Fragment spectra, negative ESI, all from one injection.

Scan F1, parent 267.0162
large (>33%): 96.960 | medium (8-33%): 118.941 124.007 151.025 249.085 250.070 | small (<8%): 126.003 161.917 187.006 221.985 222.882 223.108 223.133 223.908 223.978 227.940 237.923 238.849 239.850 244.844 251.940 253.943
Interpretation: Likely inorganic or metal-containing ion. Collision energy 35.

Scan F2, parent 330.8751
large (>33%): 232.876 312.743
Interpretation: Likely inorganic or metal-containing ion. A better scan would help confirm this. Collision energy 35.

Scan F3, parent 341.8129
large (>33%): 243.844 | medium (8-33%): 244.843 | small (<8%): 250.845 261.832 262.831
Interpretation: Likely inorganic or metal-containing ion. Collision energy 35.

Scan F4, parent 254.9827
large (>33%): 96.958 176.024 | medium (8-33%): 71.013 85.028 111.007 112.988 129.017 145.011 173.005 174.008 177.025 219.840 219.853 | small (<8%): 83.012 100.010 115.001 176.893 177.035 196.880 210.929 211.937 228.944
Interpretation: Ion formula probably C6H7O9S-. Much of the strong signal is not assigned to this ion. Collision energy 35.

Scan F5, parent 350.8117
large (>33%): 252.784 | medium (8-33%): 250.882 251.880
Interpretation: Likely inorganic or metal-containing ion. Collision energy 35.

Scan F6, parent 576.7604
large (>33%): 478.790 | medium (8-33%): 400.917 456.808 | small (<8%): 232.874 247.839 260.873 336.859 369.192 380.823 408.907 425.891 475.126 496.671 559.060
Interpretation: Likely inorganic or metal-containing ion. Collision energy 35.

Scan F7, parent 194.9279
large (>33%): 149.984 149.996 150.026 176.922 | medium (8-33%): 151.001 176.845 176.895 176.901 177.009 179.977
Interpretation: Likely inorganic or metal-containing ion. Collision energy 35.

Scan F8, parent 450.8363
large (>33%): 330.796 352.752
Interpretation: Likely inorganic or metal-containing ion. A better scan would help confirm this. Collision energy 35.
